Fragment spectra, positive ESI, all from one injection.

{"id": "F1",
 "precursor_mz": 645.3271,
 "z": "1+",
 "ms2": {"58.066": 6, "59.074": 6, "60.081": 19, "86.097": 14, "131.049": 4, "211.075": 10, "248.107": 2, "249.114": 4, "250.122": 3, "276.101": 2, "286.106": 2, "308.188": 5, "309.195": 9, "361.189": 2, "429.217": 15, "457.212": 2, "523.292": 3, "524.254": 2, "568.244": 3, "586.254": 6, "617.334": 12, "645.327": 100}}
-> Precursor loses CO to 617.334, C3H9N to 586.254. Fragments with one fitting formula: 86.097 C5H12N+, 60.081 C3H10N+, 58.066 C3H8N+. Elutes at 4.7 min.

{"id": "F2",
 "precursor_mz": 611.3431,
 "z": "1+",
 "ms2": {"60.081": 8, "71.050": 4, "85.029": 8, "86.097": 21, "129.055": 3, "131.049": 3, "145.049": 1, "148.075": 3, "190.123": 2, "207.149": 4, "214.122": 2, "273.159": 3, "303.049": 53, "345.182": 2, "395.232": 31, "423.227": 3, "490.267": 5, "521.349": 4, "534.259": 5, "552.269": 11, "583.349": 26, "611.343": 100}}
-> Precursor loses CO to 583.349, C3H9N to 552.269. Fragments with one fitting formula: 86.097 C5H12N+, 85.029 C4H5O2+, 71.050 C4H7O+, 60.081 C3H10N+. Elutes at 4.7 min.

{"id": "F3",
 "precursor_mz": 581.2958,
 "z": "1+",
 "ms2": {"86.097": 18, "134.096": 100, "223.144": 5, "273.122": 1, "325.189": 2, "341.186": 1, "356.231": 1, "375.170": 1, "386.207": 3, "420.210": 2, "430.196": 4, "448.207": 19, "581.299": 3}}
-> Fragments with one fitting formula: 134.096 C9H12N+, 86.097 C5H12N+. Elutes at 4.6 min.

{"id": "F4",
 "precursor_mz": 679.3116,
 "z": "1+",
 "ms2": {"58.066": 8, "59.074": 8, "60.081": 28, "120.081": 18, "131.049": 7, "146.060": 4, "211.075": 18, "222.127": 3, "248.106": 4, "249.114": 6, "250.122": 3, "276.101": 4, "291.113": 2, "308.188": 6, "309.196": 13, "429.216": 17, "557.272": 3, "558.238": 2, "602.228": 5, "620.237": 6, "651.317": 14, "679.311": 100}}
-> Precursor loses CO to 651.317, C3H9N to 620.237. Fragments with one fitting formula: 120.081 C8H10N+, 60.081 C3H10N+, 58.066 C3H8N+. Elutes at 4.6 min.

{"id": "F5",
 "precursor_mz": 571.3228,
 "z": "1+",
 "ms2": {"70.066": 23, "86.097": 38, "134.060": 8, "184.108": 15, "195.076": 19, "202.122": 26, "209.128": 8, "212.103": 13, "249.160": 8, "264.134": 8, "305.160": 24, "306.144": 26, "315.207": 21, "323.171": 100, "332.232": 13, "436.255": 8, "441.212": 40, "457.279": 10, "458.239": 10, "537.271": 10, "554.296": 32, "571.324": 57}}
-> Precursor loses NH3 to 554.296. Fragments with one fitting formula: 86.097 C5H12N+, 70.066 C4H8N+. Elutes at 4.7 min.

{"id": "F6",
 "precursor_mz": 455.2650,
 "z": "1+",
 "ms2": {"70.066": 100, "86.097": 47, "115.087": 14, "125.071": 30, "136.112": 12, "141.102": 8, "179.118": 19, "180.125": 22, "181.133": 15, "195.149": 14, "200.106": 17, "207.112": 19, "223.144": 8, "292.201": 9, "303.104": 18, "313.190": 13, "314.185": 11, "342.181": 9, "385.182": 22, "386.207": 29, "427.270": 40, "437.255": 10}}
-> Ion C25H35N4O4+, likely [M+H]+ of C25H34N4O4; structure open. Likely class: Carboxylic acids and derivatives. (p = 0.85). Elutes at 4.7 min.
Peak assignments: 70.066 = C4H8N+; 86.097 = C5H12N+; 115.087 = C5H11N2O+; 125.071 = C6H9N2O+; 136.112 = C9H14N+; 141.102 = C7H13N2O+; 179.118 = C10H15N2O+; 180.125 = C10H16N2O+•; 181.133 = C10H17N2O+; 195.149 = C11H19N2O+; 200.106 = C13H14NO+; 207.112 = C11H15N2O2+; 223.144 = C12H19N2O2+; 292.201 = C16H26N3O2+ (loss of C9H9NO2); 313.190 = C19H25N2O2+ (loss of C6H10N2O2); 342.181 = C19H24N3O3+ (loss of C6H11NO); 386.207 = C21H28N3O4+ (loss of C4H7N); 427.270 = C24H35N4O3+ (loss of CO); 437.255 = C25H33N4O3+ (loss of H2O)

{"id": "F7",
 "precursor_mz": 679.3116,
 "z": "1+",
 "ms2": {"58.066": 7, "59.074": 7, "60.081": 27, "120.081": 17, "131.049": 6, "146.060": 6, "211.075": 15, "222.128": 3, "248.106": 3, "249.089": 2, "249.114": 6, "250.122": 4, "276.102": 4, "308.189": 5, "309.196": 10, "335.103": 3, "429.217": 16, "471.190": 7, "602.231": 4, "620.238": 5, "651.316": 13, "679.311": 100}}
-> Precursor loses CO to 651.316, C3H9N to 620.238. Fragments with one fitting formula: 120.081 C8H10N+, 60.081 C3H10N+, 58.066 C3H8N+. Elutes at 4.7 min.

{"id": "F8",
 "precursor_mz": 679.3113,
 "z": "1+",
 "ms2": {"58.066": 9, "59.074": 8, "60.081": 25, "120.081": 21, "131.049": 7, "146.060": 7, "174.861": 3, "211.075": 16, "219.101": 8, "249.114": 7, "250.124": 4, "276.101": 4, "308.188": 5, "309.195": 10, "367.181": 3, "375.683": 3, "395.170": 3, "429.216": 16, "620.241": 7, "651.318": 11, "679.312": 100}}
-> Precursor loses CO to 651.318, C3H9N to 620.241. Fragments with one fitting formula: 120.081 C8H10N+, 60.081 C3H10N+, 58.066 C3H8N+. Elutes at 4.7 min.

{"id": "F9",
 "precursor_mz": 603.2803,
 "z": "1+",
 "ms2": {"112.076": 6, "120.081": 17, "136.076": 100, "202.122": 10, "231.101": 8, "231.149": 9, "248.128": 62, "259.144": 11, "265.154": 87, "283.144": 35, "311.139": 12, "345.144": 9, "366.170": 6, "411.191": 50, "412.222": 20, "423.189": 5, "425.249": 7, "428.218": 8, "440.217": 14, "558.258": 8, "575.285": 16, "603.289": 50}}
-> Precursor loses CO to 575.285. Fragments with one fitting formula: 120.081 C8H10N+, 112.076 C6H10NO+. Tentative formulas, best first: C33H39N4O7+ (100% of fragment height). Elutes at 4.6 min.

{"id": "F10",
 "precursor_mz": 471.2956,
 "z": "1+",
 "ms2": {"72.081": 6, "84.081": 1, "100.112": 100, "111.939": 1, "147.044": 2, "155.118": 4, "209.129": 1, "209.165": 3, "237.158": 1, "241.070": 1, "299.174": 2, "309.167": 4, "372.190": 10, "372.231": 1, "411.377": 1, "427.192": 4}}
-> Fragments with one fitting formula: 100.112 C6H14N+, 72.081 C4H10N+. Elutes at 4.6 min.

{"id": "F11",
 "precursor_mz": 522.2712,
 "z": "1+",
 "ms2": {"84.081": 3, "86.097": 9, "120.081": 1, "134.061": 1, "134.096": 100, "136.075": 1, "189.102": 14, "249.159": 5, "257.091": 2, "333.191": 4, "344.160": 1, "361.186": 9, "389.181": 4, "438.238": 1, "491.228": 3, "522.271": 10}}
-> Ion C28H36N5O5+, likely [M+H]+ of C28H35N5O5; structure open. A better scan would help confirm this. (p = 0.76). Elutes at 4.7 min.
Peak assignments: 86.097 = C5H12N+; 134.096 = C9H12N+; 189.102 = C11H13N2O+; 249.159 = C14H21N2O2+; 333.191 = C17H25N4O3+ (loss of C11H11NO2); 361.186 = C18H25N4O4+ (loss of C10H11NO); 522.271 = precursor

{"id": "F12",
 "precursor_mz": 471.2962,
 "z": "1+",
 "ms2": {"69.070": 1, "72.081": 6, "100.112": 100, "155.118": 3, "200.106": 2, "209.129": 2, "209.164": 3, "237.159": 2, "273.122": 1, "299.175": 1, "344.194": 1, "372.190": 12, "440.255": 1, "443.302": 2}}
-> Fragments with one fitting formula: 100.112 C6H14N+, 72.081 C4H10N+. Tentative formulas, best first: C26H39N4O4+ (93% of fragment height). Elutes at 4.6 min.

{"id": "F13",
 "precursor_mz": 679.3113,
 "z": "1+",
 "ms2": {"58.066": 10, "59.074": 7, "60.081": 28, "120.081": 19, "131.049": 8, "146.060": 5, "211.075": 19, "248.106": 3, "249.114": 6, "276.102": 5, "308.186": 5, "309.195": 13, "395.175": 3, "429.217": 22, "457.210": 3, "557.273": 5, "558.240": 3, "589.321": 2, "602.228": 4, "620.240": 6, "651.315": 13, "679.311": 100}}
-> Precursor loses CO to 651.315, C3H9N to 620.240. Fragments with one fitting formula: 120.081 C8H10N+, 60.081 C3H10N+, 58.066 C3H8N+. Elutes at 4.6 min.

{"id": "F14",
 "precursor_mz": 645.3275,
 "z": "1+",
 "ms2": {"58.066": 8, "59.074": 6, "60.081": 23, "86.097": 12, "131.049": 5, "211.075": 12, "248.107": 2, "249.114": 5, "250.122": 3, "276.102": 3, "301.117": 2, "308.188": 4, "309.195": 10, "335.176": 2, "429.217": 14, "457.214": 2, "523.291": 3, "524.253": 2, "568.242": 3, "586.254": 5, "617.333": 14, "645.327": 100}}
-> Precursor loses CO to 617.333, C3H9N to 586.254. Fragments with one fitting formula: 86.097 C5H12N+, 60.081 C3H10N+, 58.066 C3H8N+. Elutes at 4.7 min.

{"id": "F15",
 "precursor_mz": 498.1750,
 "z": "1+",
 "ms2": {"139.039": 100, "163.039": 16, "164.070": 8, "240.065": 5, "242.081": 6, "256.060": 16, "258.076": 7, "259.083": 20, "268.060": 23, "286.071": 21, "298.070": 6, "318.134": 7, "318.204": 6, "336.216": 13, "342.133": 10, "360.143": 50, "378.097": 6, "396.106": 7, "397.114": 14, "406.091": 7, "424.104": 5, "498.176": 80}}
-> Ion C26H28NO9+, likely [M+H]+ of C26H27NO9; structure open. (p = 0.90). Elutes at 4.6 min.
Peak assignments: 139.039 = C7H7O3+; 163.039 = C9H7O3+; 164.070 = C9H10NO2+; 240.065 = C14H10NO3+; 242.081 = C14H12NO3+; 256.060 = C14H10NO4+; 258.076 = C14H12NO4+; 259.083 = C14H13NO4+•; 268.060 = C15H10NO4+; 286.071 = C15H12NO5+; 298.070 = C16H12NO5+; 318.134 = C17H20NO5+ (loss of C9H8O4); 342.133 = C19H20NO5+ (loss of C7H8O4); 360.143 = C19H22NO6+ (loss of C7H6O3); 378.097 = C21H16NO6+ (loss of C5H12O3); 396.106 = C21H18NO7+ (loss of C5H10O2); 397.114 = C21H19NO7+•; 424.104 = C22H18NO8+ (loss of C4H10O); 498.176 = precursor

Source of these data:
Source: Ceanothus americanus
Mass spectrometer: Orbitrap Fusion
This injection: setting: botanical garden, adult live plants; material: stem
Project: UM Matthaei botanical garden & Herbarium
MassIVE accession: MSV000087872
